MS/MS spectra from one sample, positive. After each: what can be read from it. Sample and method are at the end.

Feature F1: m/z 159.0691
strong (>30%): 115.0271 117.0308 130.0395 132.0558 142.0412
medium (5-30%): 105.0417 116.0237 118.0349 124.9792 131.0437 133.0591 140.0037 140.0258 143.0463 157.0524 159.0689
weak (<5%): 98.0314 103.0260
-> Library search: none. No formula scored well. Precursor loses NH3 to 142.0412. Eluted at 0.9 min.

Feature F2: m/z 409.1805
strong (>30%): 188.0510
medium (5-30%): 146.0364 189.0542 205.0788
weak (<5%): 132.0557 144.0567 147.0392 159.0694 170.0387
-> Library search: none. No formula scored well. Eluted at 0.8 min.

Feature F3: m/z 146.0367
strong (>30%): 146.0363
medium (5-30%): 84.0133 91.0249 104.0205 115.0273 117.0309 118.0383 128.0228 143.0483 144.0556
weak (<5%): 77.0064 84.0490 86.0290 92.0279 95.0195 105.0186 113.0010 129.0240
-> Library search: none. No formula scored well. Eluted at 1.1 min.

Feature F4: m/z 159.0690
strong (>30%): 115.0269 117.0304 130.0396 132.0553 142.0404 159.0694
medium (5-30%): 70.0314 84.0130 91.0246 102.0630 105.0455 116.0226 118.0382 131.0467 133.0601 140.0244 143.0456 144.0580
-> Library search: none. No formula scored well. Eluted at 1.0 min.

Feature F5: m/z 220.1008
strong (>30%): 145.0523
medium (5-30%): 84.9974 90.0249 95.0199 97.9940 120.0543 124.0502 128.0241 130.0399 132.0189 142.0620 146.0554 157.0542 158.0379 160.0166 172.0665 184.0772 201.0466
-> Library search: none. No formula scored well. Eluted at 0.5 min.

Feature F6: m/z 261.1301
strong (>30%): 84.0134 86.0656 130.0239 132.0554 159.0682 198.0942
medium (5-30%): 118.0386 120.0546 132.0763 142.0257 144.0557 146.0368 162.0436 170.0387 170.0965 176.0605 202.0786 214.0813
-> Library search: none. No formula scored well. Eluted at 1.1 min.

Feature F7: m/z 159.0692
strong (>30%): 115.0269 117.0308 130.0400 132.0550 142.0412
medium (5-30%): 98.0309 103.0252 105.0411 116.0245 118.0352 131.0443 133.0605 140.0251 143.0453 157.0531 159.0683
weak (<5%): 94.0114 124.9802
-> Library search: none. No formula scored well. Precursor loses NH3 to 142.0412. Eluted at 1.0 min.

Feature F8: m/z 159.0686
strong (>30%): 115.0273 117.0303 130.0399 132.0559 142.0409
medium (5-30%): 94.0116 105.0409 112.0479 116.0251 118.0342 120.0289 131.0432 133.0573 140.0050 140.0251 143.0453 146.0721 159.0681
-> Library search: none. No formula scored well. Precursor loses NH3 to 142.0409. Eluted at 0.8 min.

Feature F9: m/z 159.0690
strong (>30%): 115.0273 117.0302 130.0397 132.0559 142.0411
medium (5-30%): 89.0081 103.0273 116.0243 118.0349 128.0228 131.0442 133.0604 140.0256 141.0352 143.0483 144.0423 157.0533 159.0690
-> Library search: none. No formula scored well. Precursor loses NH3 to 142.0411. Eluted at 1.0 min.

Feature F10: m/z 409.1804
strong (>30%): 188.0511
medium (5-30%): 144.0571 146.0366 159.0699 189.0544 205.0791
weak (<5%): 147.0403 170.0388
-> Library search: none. No formula scored well. Eluted at 0.8 min.

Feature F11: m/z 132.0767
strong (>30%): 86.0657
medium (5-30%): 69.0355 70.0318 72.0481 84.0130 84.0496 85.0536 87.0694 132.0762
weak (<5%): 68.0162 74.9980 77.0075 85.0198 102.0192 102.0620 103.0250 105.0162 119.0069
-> Composition C4H10N3O2+; not identified further. A better scan would help confirm this. Much of the strong signal is not assigned to this ion. Eluted at 0.3 min.

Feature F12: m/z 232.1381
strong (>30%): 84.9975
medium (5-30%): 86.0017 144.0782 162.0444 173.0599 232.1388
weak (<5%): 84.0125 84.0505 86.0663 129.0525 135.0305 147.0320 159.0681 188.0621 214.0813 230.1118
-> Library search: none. Tentative formulas, best first: C11H22NO2S+ (score 0.08, explains 31%). Eluted at 0.6 min.

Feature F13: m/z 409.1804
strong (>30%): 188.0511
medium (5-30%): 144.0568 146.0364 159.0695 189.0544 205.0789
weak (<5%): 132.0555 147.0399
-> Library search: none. No formula scored well. Eluted at 0.7 min.

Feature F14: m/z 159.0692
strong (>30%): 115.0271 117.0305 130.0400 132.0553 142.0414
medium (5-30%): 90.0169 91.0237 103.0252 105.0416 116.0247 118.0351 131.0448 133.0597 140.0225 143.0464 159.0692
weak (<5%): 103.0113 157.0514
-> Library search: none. No formula scored well. Precursor loses NH3 to 142.0414. Eluted at 1.0 min.

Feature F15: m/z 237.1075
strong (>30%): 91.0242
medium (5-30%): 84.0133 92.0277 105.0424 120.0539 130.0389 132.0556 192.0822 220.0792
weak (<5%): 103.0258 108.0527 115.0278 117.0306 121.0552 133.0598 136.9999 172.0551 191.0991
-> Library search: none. No formula scored well. Precursor loses NH3 to 220.0792. Low-mass fragments fit 132.0556 C7H6N3+. Eluted at 0.9 min.

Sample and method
Sample origin: Agaricus buckmacadooi
Instrument: impact HD
This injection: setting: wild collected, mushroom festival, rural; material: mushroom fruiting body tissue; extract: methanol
Study: Mount Pisgah Mushrooms 2019 Samples
